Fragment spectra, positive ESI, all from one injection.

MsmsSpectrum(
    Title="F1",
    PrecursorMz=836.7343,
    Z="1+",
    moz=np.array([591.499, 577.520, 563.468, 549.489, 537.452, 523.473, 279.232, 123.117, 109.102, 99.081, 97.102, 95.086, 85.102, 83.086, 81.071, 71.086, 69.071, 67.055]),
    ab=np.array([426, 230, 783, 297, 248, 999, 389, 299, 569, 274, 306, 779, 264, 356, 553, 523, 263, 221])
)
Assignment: Ion formula probably C51H98NO7+. It comes off at 16.4 min. Collision energy 27.5.
Peak formulas, by exact mass: 577.520 = C37H69O4+ | 549.489 = C35H65O4+ | 523.473 = C33H63O4+ | 279.232 = C18H31O2+ | 109.102 = C8H13+ | 99.081 = C6H11O+ | 97.102 = C7H13+ | 95.086 = C7H11+ | 85.102 = C6H13+ | 83.086 = C6H11+ | 81.071 = C6H9+ | 71.086 = C5H11+ | 69.071 = C5H9+ | 67.055 = C5H7+

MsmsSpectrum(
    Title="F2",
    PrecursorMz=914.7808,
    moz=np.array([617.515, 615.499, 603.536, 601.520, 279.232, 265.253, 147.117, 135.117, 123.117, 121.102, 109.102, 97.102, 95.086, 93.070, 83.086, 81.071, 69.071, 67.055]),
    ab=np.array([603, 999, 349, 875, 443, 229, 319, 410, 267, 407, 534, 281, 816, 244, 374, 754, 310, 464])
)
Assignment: Ion formula probably C57H104NO7+. It comes off at 16.5 min. Collision energy 27.5.
Peak formulas, by exact mass: 615.499 = C39H67O5+ | 603.536 = C39H71O4+ | 279.232 = C18H31O2+ | 147.117 = C11H15+ | 109.102 = C8H13+ | 97.102 = C7H13+ | 95.086 = C7H11+ | 93.070 = C7H9+ | 83.086 = C6H11+ | 81.071 = C6H9+ | 69.071 = C5H9+ | 67.055 = C5H7+

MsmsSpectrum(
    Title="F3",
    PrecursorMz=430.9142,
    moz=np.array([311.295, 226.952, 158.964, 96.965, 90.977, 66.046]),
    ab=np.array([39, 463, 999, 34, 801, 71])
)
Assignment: Likely salt cluster ion: C6H6O12Na7+. It comes off at 16.5 min. Collision energy 27.5.

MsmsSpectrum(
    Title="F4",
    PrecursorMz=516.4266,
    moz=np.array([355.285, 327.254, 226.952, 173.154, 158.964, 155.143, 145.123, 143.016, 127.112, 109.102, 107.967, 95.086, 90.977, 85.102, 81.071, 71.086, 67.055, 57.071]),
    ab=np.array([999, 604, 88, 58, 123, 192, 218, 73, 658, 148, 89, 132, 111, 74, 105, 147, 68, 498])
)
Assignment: Ion formula C29H58NO6+; adduct and structure open. Likely class: Glycerolipids. It comes off at 16.5 min. Collision energy 27.5.
Peak formulas, by exact mass: 327.254 = C19H35O4+ (loss of C10H23NO2) | 173.154 = C10H21O2+ | 155.143 = C10H19O+ | 145.123 = C8H17O2+ | 127.112 = C8H15O+ | 109.102 = C8H13+ | 95.086 = C7H11+ | 85.102 = C6H13+ | 81.071 = C6H9+ | 71.086 = C5H11+ | 67.055 = C5H7+ | 57.071 = C4H9+

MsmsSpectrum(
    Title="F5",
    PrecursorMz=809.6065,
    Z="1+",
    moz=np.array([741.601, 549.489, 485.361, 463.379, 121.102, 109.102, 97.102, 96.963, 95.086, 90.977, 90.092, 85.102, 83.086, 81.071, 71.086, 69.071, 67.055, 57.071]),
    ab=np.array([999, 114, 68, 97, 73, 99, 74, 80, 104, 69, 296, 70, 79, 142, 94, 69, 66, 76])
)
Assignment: Ion formula C49H86KO6+; adduct and structure open. Another ion of the same compound would help confirm this. It comes off at 16.5 min. Collision energy 27.5.

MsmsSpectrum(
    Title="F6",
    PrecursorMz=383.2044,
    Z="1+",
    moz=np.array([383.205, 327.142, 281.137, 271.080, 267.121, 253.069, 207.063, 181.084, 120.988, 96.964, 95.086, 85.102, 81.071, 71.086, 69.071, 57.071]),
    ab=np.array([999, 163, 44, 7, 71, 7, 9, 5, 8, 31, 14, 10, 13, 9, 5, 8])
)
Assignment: Ion formula C18H32NaO7+; adduct and structure open. It comes off at 16.5 min. Collision energy 27.5.

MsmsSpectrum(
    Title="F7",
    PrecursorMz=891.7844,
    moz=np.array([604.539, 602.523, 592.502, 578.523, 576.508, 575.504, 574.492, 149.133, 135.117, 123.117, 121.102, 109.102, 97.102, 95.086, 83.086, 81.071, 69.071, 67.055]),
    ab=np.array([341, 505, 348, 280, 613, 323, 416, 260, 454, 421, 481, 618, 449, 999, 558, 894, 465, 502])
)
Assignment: Ion formula probably C55H104NO7+. It comes off at 16.5 min. Collision energy 27.5.

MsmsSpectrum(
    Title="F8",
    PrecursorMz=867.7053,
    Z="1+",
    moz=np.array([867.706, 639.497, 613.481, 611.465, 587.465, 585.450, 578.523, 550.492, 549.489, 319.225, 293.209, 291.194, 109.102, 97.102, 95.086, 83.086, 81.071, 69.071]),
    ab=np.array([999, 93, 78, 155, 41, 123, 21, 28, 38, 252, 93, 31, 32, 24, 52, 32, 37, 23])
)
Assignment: Ion formula C53H96NaO7+; adduct and structure open. Likely class: Glycerolipids. It comes off at 16.5 min. Collision energy 27.5.
Peak formulas, by exact mass: 867.706 = C53H96NaO7+ precursor | 639.497 = C39H68NaO5+ | 611.465 = C37H64NaO5+ | 587.465 = C35H64NaO5+ | 585.450 = C35H62NaO5+ | 291.194 = C16H28NaO3+ | 109.102 = C8H13+ | 97.102 = C7H13+ | 95.086 = C7H11+ | 83.086 = C6H11+ | 81.071 = C6H9+ | 69.071 = C5H9+

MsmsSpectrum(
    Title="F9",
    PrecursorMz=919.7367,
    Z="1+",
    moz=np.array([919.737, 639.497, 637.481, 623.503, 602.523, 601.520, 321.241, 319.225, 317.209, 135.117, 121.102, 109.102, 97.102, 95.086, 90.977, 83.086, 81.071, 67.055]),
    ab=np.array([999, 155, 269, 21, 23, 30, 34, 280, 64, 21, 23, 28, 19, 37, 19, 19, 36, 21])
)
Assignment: Ion formula probably C57H100NaO7+. It comes off at 16.5 min. Collision energy 27.5.
Peak formulas, by exact mass: 919.737 = C57H100NaO7+ precursor | 637.481 = C39H66NaO5+ | 623.503 = C39H68NaO4+ | 321.241 = C18H34NaO3+ | 317.209 = C18H30NaO3+ | 109.102 = C8H13+ | 97.102 = C7H13+ | 95.086 = C7H11+ | 83.086 = C6H11+ | 81.071 = C6H9+ | 67.055 = C5H7+

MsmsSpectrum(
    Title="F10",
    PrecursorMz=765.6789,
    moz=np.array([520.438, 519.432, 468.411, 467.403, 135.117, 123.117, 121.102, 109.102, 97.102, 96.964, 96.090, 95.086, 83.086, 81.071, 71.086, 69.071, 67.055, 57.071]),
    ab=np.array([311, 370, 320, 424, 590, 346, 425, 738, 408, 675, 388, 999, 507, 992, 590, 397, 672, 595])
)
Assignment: By mass alone: 109.102 C8H13+, 97.102 C7H13+, 95.086 C7H11+, 83.086 C6H11+, 81.071 C6H9+, 71.086 C5H11+, 69.071 C5H9+, 67.055 C5H7+. No confident formula. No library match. It comes off at 16.5 min. Collision energy 27.5.

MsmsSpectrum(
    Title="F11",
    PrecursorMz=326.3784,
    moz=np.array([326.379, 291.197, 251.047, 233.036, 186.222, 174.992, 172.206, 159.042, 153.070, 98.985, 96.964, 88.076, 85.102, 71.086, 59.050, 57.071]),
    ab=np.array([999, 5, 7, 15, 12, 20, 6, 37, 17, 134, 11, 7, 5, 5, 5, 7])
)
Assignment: Ion formula probably C22H48N+. It comes off at 16.5 min. Collision energy 27.5.

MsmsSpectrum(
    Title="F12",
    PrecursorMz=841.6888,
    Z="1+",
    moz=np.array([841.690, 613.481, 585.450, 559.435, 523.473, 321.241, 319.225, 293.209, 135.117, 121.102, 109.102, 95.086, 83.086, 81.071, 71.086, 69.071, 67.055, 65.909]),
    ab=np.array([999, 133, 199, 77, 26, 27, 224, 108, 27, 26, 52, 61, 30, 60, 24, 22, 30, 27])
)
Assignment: Ion formula probably C51H94NaO7+. It comes off at 16.5 min. Collision energy 27.5.
Peak formulas, by exact mass: 841.690 = C51H94NaO7+ precursor | 585.450 = C35H62NaO5+ | 559.435 = C33H60NaO5+ | 321.241 = C18H34NaO3+ | 319.225 = C18H32NaO3+ | 109.102 = C8H13+ | 95.086 = C7H11+ | 83.086 = C6H11+ | 81.071 = C6H9+ | 71.086 = C5H11+ | 69.071 = C5H9+ | 67.055 = C5H7+

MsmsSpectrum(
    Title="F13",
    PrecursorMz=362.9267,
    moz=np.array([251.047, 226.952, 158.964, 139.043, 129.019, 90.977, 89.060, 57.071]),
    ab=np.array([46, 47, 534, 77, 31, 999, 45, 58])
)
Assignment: Likely salt cluster ion: C5H5O10Na6+. It comes off at 16.5 min. Collision energy 27.5.

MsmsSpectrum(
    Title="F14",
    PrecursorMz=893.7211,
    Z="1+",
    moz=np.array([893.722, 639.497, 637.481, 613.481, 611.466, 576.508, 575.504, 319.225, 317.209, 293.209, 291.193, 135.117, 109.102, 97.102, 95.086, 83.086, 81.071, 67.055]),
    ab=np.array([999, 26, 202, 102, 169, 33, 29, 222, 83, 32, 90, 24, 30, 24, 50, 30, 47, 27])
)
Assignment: Ion formula C55H98NaO7+; adduct and structure open. It comes off at 16.5 min. Collision energy 27.5.

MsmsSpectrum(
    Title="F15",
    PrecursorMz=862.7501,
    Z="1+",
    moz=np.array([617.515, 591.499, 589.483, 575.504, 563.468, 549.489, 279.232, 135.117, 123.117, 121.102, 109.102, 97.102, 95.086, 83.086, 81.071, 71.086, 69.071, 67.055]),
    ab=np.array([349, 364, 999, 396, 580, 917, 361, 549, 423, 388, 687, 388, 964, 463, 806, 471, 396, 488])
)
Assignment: Ion formula C53H100NO7+; adduct and structure open. Likely class: Glycerolipids. It comes off at 16.5 min. Collision energy 27.5.
Peak formulas, by exact mass: 591.499 = C37H67O5+ | 549.489 = C35H65O4+ | 109.102 = C8H13+ | 97.102 = C7H13+ | 95.086 = C7H11+ | 83.086 = C6H11+ | 81.071 = C6H9+ | 71.086 = C5H11+ | 69.071 = C5H9+ | 67.055 = C5H7+

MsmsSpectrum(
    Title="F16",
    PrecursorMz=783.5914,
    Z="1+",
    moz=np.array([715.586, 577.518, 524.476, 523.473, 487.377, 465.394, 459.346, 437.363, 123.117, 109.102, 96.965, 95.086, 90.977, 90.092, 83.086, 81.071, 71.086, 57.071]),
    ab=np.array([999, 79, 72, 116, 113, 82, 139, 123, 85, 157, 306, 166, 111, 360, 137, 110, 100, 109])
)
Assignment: Ion formula C47H84KO6+; adduct and structure open. Another ion of the same compound would help confirm this. It comes off at 16.5 min. Collision energy 27.5.

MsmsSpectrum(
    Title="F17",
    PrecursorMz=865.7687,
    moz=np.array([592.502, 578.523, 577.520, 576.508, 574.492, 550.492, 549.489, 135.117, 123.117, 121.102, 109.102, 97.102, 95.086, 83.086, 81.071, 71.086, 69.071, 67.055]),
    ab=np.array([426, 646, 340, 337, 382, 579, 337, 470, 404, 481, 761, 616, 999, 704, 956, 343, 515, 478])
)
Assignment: Ion formula probably C53H102NO7+. It comes off at 16.6 min. Collision energy 27.5.

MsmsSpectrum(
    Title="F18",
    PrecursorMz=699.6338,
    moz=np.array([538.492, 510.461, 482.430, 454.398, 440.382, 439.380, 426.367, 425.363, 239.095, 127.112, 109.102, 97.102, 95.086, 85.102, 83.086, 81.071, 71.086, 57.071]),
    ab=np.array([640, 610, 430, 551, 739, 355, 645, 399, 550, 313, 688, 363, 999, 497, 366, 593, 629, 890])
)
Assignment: Ion formula probably C42H84NO6+. It comes off at 16.6 min. Collision energy 27.5.

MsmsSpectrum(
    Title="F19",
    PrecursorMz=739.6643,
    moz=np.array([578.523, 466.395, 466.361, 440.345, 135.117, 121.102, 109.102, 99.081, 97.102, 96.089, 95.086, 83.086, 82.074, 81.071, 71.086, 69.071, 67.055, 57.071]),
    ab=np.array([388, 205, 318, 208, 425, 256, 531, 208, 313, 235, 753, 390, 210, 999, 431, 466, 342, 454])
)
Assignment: By mass alone: 109.102 C8H13+, 99.081 C6H11O+, 97.102 C7H13+, 95.086 C7H11+, 83.086 C6H11+, 81.071 C6H9+, 71.086 C5H11+, 69.071 C5H9+, 67.055 C5H7+. No confident formula. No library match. It comes off at 16.6 min. Collision energy 27.5.

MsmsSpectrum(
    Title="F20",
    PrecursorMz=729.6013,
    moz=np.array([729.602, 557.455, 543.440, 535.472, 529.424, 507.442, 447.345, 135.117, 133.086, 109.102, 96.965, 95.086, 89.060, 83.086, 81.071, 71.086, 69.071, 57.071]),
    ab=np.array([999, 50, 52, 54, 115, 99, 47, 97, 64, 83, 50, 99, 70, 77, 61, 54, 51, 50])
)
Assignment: Ion formula probably C44H82NaO6+. It comes off at 16.6 min. Collision energy 27.5.
Peak formulas, by exact mass: 729.602 = C44H82NaO6+ precursor | 557.455 = C34H62NaO4+ (loss of C10H20O2) | 543.440 = C33H60NaO4+ (loss of C11H22O2) | 535.472 = C32H64NaO4+ (loss of C12H18O2) | 529.424 = C32H58NaO4+ | 109.102 = C8H13+ | 95.086 = C7H11+ | 83.086 = C6H11+ | 81.071 = C6H9+ | 71.086 = C5H11+ | 69.071 = C5H9+ | 57.071 = C4H9+

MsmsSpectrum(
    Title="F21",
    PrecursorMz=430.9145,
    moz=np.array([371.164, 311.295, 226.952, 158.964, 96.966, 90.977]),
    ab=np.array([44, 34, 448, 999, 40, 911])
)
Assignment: Likely salt cluster ion: C6H6O12Na7+. It comes off at 16.7 min. Collision energy 27.5.

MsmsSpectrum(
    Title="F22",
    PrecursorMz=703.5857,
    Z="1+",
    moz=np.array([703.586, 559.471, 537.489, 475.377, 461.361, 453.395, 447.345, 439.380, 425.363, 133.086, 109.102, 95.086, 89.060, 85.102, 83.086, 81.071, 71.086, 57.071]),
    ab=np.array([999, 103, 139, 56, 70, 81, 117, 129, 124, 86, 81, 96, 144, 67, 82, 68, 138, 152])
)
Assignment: Ion formula probably C42H80NaO6+. It comes off at 16.7 min. Collision energy 27.5.
Peak formulas, by exact mass: 703.586 = C42H80NaO6+ precursor | 559.471 = C34H64NaO4+ (loss of C8H16O2) | 475.377 = C28H52NaO4+ | 447.345 = C26H48NaO4+ | 109.102 = C8H13+ | 95.086 = C7H11+ | 85.102 = C6H13+ | 83.086 = C6H11+ | 81.071 = C6H9+ | 71.086 = C5H11+ | 57.071 = C4H9+

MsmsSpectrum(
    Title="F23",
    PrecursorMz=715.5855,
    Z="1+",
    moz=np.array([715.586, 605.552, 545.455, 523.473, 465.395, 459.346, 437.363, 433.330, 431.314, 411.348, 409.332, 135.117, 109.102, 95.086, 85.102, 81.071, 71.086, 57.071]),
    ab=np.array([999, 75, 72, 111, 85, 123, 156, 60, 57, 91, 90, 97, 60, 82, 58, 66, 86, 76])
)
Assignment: C43H80NaO6+; most likely C43H80O6 as [M+Na]+. No structure assigned. Likely class: Glycerolipids. It comes off at 16.7 min. Collision energy 27.5.
Peak formulas, by exact mass: 715.586 = C43H80NaO6+ precursor | 545.455 = C33H62NaO4+ (loss of C10H18O2) | 459.346 = C27H48NaO4+ | 433.330 = C25H46NaO4+ | 431.314 = C25H44NaO4+ | 109.102 = C8H13+ | 95.086 = C7H11+ | 85.102 = C6H13+ | 81.071 = C6H9+ | 71.086 = C5H11+ | 57.071 = C4H9+

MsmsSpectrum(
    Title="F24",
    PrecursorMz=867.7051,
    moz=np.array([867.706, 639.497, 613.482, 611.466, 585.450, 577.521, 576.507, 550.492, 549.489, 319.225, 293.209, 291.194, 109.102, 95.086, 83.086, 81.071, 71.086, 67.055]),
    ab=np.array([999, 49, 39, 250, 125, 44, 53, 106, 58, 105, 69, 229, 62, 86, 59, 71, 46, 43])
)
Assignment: Ion formula probably C53H96NaO7+. It comes off at 16.7 min. Collision energy 27.5.
Peak formulas, by exact mass: 867.706 = C53H96NaO7+ precursor | 639.497 = C39H68NaO5+ | 613.482 = C37H66NaO5+ | 611.466 = C37H64NaO5+ | 585.450 = C35H62NaO5+ | 319.225 = C18H32NaO3+ | 293.209 = C16H30NaO3+ | 291.194 = C16H28NaO3+ | 109.102 = C8H13+ | 95.086 = C7H11+ | 83.086 = C6H11+ | 81.071 = C6H9+ | 71.086 = C5H11+ | 67.055 = C5H7+

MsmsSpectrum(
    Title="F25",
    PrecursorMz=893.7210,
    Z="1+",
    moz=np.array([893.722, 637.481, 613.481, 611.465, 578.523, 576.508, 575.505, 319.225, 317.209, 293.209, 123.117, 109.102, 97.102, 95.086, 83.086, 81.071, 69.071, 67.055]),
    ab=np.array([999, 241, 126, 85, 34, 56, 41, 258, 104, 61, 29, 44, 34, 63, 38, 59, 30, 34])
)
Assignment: Ion formula probably C55H98NaO7+. It comes off at 16.7 min. Collision energy 27.5.

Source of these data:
Source: Homo sapiens
Instrument: Thermo Q Exactive Orbitrap
Study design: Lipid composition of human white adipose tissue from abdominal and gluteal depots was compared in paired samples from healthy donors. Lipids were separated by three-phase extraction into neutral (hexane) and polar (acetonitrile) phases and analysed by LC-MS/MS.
Run details: material: adipose tissue; clinical group: healthy; extract: hexane phase (neutral lipids); extraction phase: HEX; sample source: Abdominal WAT
Title: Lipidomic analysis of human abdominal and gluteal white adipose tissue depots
